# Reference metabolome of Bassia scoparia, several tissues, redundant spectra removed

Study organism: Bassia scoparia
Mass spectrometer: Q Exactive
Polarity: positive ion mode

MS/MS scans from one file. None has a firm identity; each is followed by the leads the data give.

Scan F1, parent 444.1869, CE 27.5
{"peaks": [[70.0660, 14, "C4H8N+"], [72.0816, 4], [86.0971, 11, "C5H12N+"], [88.0763, 10, "C4H10NO+"], [117.0338, 10, "C8H5O+"], [145.0285, 43, "C9H5O2+"], [149.0598, 4, "C9H9O2+"], [177.0547, 100, "C10H9O3+"], [260.1608, 4], [282.1337, 38, "C14H20NO5+"]]}
Call: Likely formula C20H29NO10 ([M+H]+, ion C20H30NO10+). Estimated probability 0.85.

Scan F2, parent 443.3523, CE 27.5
{"peaks": [[55.0551, 22, "C4H7+"], [67.0552, 27, "C5H7+"], [69.0707, 33, "C5H9+"], [81.0706, 30, "C6H9+"], [93.0706, 23, "C7H9+"], [95.0861, 43, "C7H11+"], [107.0859, 23, "C8H11+"], [175.1121, 20, "C12H15O+"], [425.3417, 87, "C29H45O2+"], [443.3529, 100, "precursor"]]}
Call: Likely formula C29H46O3 ([M+H]+, ion C29H47O3+). Estimated probability 0.79.

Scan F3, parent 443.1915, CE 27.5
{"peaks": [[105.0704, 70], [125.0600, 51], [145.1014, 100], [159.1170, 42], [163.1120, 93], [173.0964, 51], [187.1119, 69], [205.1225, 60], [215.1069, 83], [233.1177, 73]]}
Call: Small ions: 163.1120 C11H15O+, 159.1170 C12H15+, 145.1014 C11H13+, 125.0600 C7H9O2+, 105.0704 C8H9+.

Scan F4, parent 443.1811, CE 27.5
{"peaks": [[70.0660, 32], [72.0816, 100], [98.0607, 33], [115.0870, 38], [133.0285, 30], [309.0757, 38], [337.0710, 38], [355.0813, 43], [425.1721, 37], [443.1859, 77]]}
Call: Neutral losses: H2O to 425.1721. Small ions: 115.0870 C5H11N2O+, 98.0607 C5H8NO+.

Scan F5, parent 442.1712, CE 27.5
{"peaks": [[70.0660, 20, "C4H8N+"], [72.0816, 5, "C4H10N+"], [84.0814, 5, "C5H10N+"], [85.0291, 5, "C4H5O2+"], [86.0971, 6, "C5H12N+"], [117.0339, 15, "C8H5O+"], [145.0285, 43, "C9H5O2+"], [149.0598, 6, "C9H9O2+"], [177.0548, 100, "C10H9O3+"], [280.1183, 16, "C14H18NO5+"]]}
Call: Likely formula C20H27NO10 ([M+H]+, ion C20H28NO10+). Estimated probability 0.82.
Chance of each structure for C20H27NO10 [M+H]+: COc1cc(C=CC(=O)NCCCC(=O)O)ccc1OC1OC(CO)C(O)C(O)C1O (in silico), p=0.17; other, p=0.83

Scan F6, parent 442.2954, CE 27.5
{"peaks": [[81.0706, 12, "C6H9+"], [91.0548, 22, "C7H7+"], [93.0705, 9, "C7H9+"], [119.0495, 29, "C8H7O+"], [123.0443, 31, "C7H7O2+"], [136.0758, 100, "C8H10NO+"], [147.0440, 12, "C9H7O2+"], [165.0548, 57, "C9H9O3+"], [182.0813, 81, "C9H12NO3+"], [261.2211, 8, "C18H29O+"]]}
Call: A weak lead: FA 18:3 amide of tyrosine, C27H39NO4, [M+H]+. Estimated probability 0.70.

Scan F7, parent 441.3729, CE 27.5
{"peaks": [[69.0707, 48, "C5H9+"], [81.0707, 71, "C6H9+"], [93.0706, 48, "C7H9+"], [95.0862, 100, "C7H11+"], [107.0861, 58, "C8H11+"], [109.1016, 89, "C8H13+"], [119.0859, 59, "C9H11+"], [121.1014, 48, "C9H13+"], [405.3523, 43, "C30H45+"], [441.3741, 60, "precursor"]]}
Call: Likely formula C30H48O2 ([M+H]+, ion C30H49O2+). Likely class: Prenol lipids. Estimated probability 0.83.
Chance of each structure for C30H48O2 [M+H]+: allobetulone, CC1(C)CCC23CCC4(C)C(CCC5C6(C)CCC(=O)C(C)(C)C6CCC54C)C2C1OC3, p=0.08; Canophyllal, CC1C(=O)CCC2C1(C)CCC1C2(C)CCC2(C)C3CC(C)(C)CCC3(C=O)CCC12C, p=0.06; other, p=0.86

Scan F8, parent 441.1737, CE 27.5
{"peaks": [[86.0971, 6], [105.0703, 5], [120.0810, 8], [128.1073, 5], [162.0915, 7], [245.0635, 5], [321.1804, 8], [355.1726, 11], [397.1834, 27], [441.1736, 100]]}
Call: Neutral losses: CO2 to 397.1834. Small ions: 128.1073 C7H14NO+, 120.0810 C8H10N+, 105.0703 C8H9+, 86.0971 C5H12N+.

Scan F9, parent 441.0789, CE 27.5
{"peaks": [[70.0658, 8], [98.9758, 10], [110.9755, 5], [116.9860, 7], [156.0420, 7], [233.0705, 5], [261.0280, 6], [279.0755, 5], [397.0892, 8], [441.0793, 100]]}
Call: Neutral losses: CO2 to 397.0892. Small ions: 70.0658 C4H8N+.

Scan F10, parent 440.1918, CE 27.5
{"peaks": [[70.0660, 4], [122.0364, 3], [124.0760, 8, "C7H10NO+"], [137.0598, 100, "C8H9O2+"], [142.0865, 9, "C7H12NO2+"], [163.0389, 3], [167.0708, 3], [260.1284, 4, "C15H18NO3+"], [278.1391, 63, "C15H20NO4+"], [396.1429, 2]]}
Call: Tentative composition C21H30NO9+. Estimated probability 0.78.

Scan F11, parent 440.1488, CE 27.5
{"peaks": [[70.0660, 17, "C4H8N+"], [137.0599, 28, "C8H9O2+"], [241.0971, 27, "C14H13N2O2+"], [243.1137, 16, "C14H15N2O2+"], [259.1081, 27, "C14H15N2O3+"], [278.1408, 19], [301.1186, 29, "C16H17N2O4+"], [317.1369, 18, "C16H19N3O4+•"], [404.1277, 19, "C19H22N3O5S+"], [422.1384, 100, "C19H24N3O6S+"]]}
Call: Likely formula C19H25N3O7S ([M+H]+, ion C19H26N3O7S+). Estimated probability 0.79.

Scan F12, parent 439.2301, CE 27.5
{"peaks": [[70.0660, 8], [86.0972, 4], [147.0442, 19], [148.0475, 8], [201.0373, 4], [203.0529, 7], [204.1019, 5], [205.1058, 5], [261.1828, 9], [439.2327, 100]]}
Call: Unassigned.

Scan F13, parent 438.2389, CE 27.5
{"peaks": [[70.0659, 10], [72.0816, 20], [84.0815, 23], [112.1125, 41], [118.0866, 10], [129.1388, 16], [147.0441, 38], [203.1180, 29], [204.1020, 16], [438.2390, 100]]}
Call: Formula candidates: C25H32N3O4+ 0.86. Top candidate: [M+H]+ of C25H31N3O4. Assuming C25H32N3O4+: assigned ions: 204.1020 C12H14NO2+, 203.1180 C12H15N2O+, 147.0441 C9H7O2+, 129.1388 C7H17N2+, 118.0866 C5H12NO2+, 112.1125 C7H14N+, 84.0815 C5H10N+, 72.0816 C4H10N+, 70.0659 C4H8N+.

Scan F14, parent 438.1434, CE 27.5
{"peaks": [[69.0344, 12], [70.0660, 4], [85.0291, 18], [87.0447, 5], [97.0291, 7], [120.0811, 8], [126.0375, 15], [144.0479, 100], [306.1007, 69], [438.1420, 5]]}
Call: Neutral losses: C5H8O4 to 306.1007. Small ions: 120.0811 C8H10N+, 97.0291 C5H5O2+, 85.0291 C4H5O2+. Formula candidates: C17H28NO10S+ 0.31.

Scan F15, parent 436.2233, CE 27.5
{"peaks": [[70.0659, 15, "C4H8N+"], [72.0816, 15, "C4H10N+"], [107.0496, 43, "C7H7O+"], [155.1180, 16, "C8H15N2O+"], [159.0441, 17, "C10H7O2+"], [172.1445, 12, "C8H18N3O+"], [187.0390, 33, "C11H7O3+"], [265.0861, 23, "C17H13O3+"], [301.1547, 16, "C17H21N2O3+"], [436.2234, 100, "precursor"]]}
Call: Tentative composition C25H30N3O4+. Estimated probability 0.70.
Chance of each structure for C25H29N3O4 [M+H]+: Cadabicine, O=C1C=Cc2ccc(O)c(c2)Oc2ccc(cc2)C=CC(=O)NCCCNCCCCN1, p=0.33; O=C1C=Cc2ccc(cc2)Oc2cc(ccc2O)C=CC(=O)NCCCNCCCCN1 (in silico), p=0.06; other, p=0.61

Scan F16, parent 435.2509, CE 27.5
{"peaks": [[55.0551, 15, "C4H7+"], [67.0551, 35, "C5H7+"], [69.0708, 18, "C5H9+"], [81.0706, 43, "C6H9+"], [95.0861, 35, "C7H11+"], [98.9847, 52, "H4O4P+"], [109.1017, 17, "C8H13+"], [155.0106, 27, "C3H8O5P+"], [263.2371, 22, "C18H31O+"], [337.2737, 100, "C21H37O3+"]]}
Call: A weak lead: LPA 18:2, C21H39O7P, [M+H]+. Estimated probability 0.51.

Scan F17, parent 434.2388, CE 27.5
{"peaks": [[69.0344, 34, "C4H5O+"], [70.0660, 56], [72.0816, 33], [85.0291, 100, "C4H5O2+"], [86.0971, 38], [127.0393, 60, "C6H7O3+"], [145.0499, 32, "C6H9O4+"], [151.0756, 64, "C9H11O2+"], [193.0862, 38, "C11H13O3+"], [277.1073, 48]]}
Call: Tentative composition C20H36NO9+. Estimated probability 0.76.

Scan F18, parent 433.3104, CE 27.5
{"peaks": [[59.0500, 61, "C3H7O+"], [85.0655, 100, "C5H9O+"], [91.0548, 40, "C7H7+"], [93.0704, 34, "C7H9+"], [105.0704, 38, "C8H9+"], [113.0003, 41], [119.0859, 66, "C9H11+"], [145.1013, 33, "C11H13+"], [151.1117, 40, "C10H15O+"], [169.0262, 46]]}
Call: Tentative composition C30H41O2+. Likely class: Prenol lipids. Estimated probability 0.81.
Chance of each structure for C30H42O3 [M+H-H2O]+: CC(C=CC=C(C)C=CC1=C(C)CC(O)CC1(C)C)=CC=CC=C(C)C=CC(=O)C(C)(C)O, p=0.06; CC(C=CC=C(C)C=CC12OC1(C)CC(O)CC2(C)C)=CC=CC=C(C)C=CC=C(C)CO (in silico), p=0.05; other, p=0.89

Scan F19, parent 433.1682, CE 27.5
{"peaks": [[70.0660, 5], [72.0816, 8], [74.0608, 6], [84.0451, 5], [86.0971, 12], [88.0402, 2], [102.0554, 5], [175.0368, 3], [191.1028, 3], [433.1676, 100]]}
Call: Small ions: 102.0554 C4H8NO2+, 86.0971 C5H12N+, 84.0451 C4H6NO+.

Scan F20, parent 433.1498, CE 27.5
{"peaks": [[79.0550, 8, "C6H7+"], [107.0496, 17, "C7H7O+"], [133.0648, 7, "C9H9O+"], [161.0600, 12, "C10H9O2+"], [167.0705, 22, "C9H11O3+"], [181.0496, 100, "C9H9O4+"], [193.0861, 14, "C11H13O3+"], [221.0810, 31, "C12H13O4+"], [249.0760, 18, "C13H13O5+"], [403.1389, 85, "C21H23O8+"]]}
Call: Likely formula C22H24O9 ([M+H]+, ion C22H25O9+). Estimated probability 0.84.
Chance of each structure for C22H24O9 [M+H]+: C=C(C(=O)c1cc(OC)c(O)c(OC)c1)C(CO)C(=O)c1cc(OC)c(O)c(OC)c1, p=0.18; COc1cc(C2OC(=O)C3C(c4cc(OC)c(O)c(OC)c4)OCC23)cc(OC)c1O (in silico), p=0.09; other, p=0.73

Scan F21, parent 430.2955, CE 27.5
{"peaks": [[79.0551, 8, "C6H7+"], [81.0705, 3], [95.0860, 4], [106.0657, 8, "C7H8N+"], [107.0496, 42, "C7H7O+"], [109.0288, 4], [134.0603, 10, "C8H8NO+"], [135.0442, 29, "C8H7O2+"], [152.0708, 100, "C8H10NO2+"], [430.2978, 4, "precursor"]]}
Call: Likely formula C26H39NO4 ([M+H]+, ion C26H40NO4+). Estimated probability 0.83.

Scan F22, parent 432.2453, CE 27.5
{"peaks": [[70.0659, 21, "C4H8N+"], [72.0816, 100, "C4H10N+"], [84.0815, 14, "C5H10N+"], [86.0971, 95, "C5H12N+"], [87.0560, 14, "C3H7N2O+"], [133.0610, 34, "C4H9N2O3+"], [173.1286, 54, "C8H17N2O2+"], [201.1234, 39, "C9H17N2O3+"], [232.1293, 47, "C9H18N3O4+"], [300.1923, 17, "C14H26N3O4+"]]}
Call: Tentative composition C18H34N5O7+. Estimated probability 0.80.

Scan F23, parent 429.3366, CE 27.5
{"peaks": [[57.0707, 19, "C4H9+"], [69.0707, 100, "C5H9+"], [81.0706, 30, "C6H9+"], [83.0863, 36, "C6H11+"], [93.0705, 17, "C7H9+"], [95.0863, 30, "C7H11+"], [107.0859, 20, "C8H11+"], [109.1016, 19, "C8H13+"], [119.0857, 19, "C9H11+"], [411.3213, 22]]}
Call: Tentatively Ergosterol peroxide, CC(C)C(C)C=CC(C)C1CCC2C1(C)CCC1C23C=CC2(CC(O)CCC12C)OO3 (C28H44O3, [M+H]+). Likely class: Steroids and steroid derivatives. Estimated probability 0.54.
Chance of each structure for C28H44O3 [M+H]+: Ergosterol peroxide, CC(C)C(C)C=CC(C)C1CCC2C1(C)CCC1C23C=CC2(CC(O)CCC12C)OO3, p=0.54; CC(C)C(C)C=CC(C)C1CCC2C3C4=CC5(CC(O)CCC5(C)C3CCC12C)OO4, p=0.14; 3beta,5alpha-dihydroxyergosta-7,22-dien-6-one, CC(C)C(C)C=CC(C)C1CCC2C3=CC(=O)C4(O)CC(O)CCC4(C)C3CCC21C, p=0.10; Sarocladione, CC1=CCCC2(C)C(CCC2C(C)C=CC(C)C(C)C)C(=O)C2CC(=O)CC(CC1)O2, p=0.06; CC(C)C(C)C=CC(C)C1CCC2(C)C1CCC1C3(C)CCC(O)CC34C=CC12OO4, p=0.04; other, p=0.12

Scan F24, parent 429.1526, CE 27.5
{"peaks": [[70.0659, 3], [72.0816, 2], [84.0817, 2], [86.0971, 4], [120.0807, 2], [181.1226, 2], [217.0471, 4, "C10H10NaO4+"], [232.0707, 42, "C11H13NaO4+•"], [233.0785, 2, "C11H14NaO4+"], [429.1520, 100, "precursor"]]}
Call: Tentatively COc1cc(C(O)C(CO)Oc2c(OC)cc(C=CCO)cc2OC)ccc1O (C21H26O8, [M+Na]+). Estimated probability 0.60.
Chance of each structure for C21H26O8 [M+Na]+: COc1cc(C(O)C(CO)Oc2c(OC)cc(C=CCO)cc2OC)ccc1O, p=0.60; COc1cc(C(O)Oc2c(OC)cc(C=CCO)cc2OC)cc(OC)c1OC, p=0.05; other, p=0.35

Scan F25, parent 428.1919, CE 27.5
{"peaks": [[72.0816, 13, "C4H10N+"], [85.0291, 3], [89.0392, 2], [117.0339, 9, "C8H5O+"], [145.0285, 41, "C9H5O2+"], [149.0599, 4], [177.0548, 100, "C10H9O3+"], [266.1389, 37, "C14H20NO4+"]]}
Call: Likely formula C20H29NO9 ([M+H]+, ion C20H30NO9+). Estimated probability 0.86.

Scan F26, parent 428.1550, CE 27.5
{"peaks": [[70.0659, 9, "C4H8N+"], [72.0816, 11, "C4H10N+"], [85.0291, 8, "C4H5O2+"], [117.0338, 14, "C8H5O+"], [121.0650, 9, "C8H9O+"], [135.0442, 11, "C8H7O2+"], [145.0285, 36, "C9H5O2+"], [163.0391, 100, "C9H7O3+"], [177.0547, 71, "C10H9O3+"], [188.0708, 14, "C11H10NO2+"]]}
Call: Likely formula C19H25NO10 ([M+H]+, ion C19H26NO10+). Estimated probability 0.83.
Chance of each structure for C19H25NO10 [M+H]+: O=C(O)CCCNC(=O)C=Cc1ccc(O)c(OC2OC(CO)C(O)C(O)C2O)c1 (in silico), p=0.14; O=C(O)CCCNC(=O)C=Cc1ccc(OC2OC(CO)C(O)C(O)C2O)c(O)c1 (in silico), p=0.05; other, p=0.81

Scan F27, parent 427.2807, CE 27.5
{"peaks": [[69.0707, 7, "C5H9+"], [86.0971, 100, "C5H12N+"], [186.1490, 72, "C10H20NO2+"], [214.1438, 30, "C11H20NO3+"], [314.1962, 14, "C16H28NO5+"], [399.2857, 10, "C21H39N2O5+"]]}
Call: Likely formula C22H38N2O6 ([M+H]+, ion C22H39N2O6+). Likely class: Peptidomimetics. Estimated probability 0.84.
Chance of each structure for C22H38N2O6 [M+H]+: Angolide, CCC(C)C1N=C(O)C(C(C)C)OC(=O)C(C(C)CC)N=C(O)C(C(C)C)OC1=O, p=0.43; CC(C)C1OC(=O)C(C(C)C)N(C)C(=O)C(C(C)C)OC(=O)C(C(C)C)N(C)C1=O, p=0.16; other, p=0.41

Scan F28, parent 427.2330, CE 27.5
{"peaks": [[81.0706, 51, "C6H9+"], [93.0705, 41, "C7H9+"], [95.0862, 46, "C7H11+"], [105.0704, 48, "C8H9+"], [107.0860, 49, "C8H11+"], [119.0860, 85, "C9H11+"], [121.1015, 90, "C9H13+"], [133.1014, 48, "C10H13+"], [161.1327, 40, "C12H17+"], [189.1640, 100, "C14H21+"]]}
Call: Likely formula C22H34O8 ([M+H]+, ion C22H35O8+). Estimated probability 0.81.

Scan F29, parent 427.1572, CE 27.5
{"peaks": [[123.0443, 2], [150.0775, 100, "C6H8N5+"], [177.0544, 2], [179.0342, 3], [265.0753, 3], [265.1266, 4], [283.0856, 3], [295.1150, 25, "C11H15N6O4+"], [307.0859, 3]]}
Call: Likely formula C16H22N6O8 ([M+H]+, ion C16H23N6O8+). Likely class: Purine nucleosides. Estimated probability 0.83.
Chance of each structure for C16H22N6O8 [M+H]+: CC(O)C(NC(=O)N(C)c1ncnc2c1ncn2C1OC(CO)C(O)C1O)C(=O)O, p=0.51; other, p=0.49

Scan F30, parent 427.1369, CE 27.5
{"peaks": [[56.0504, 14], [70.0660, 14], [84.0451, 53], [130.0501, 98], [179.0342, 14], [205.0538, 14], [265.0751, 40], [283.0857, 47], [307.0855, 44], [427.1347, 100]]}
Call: Small ions: 130.0501 C5H8NO3+, 84.0451 C4H6NO+.
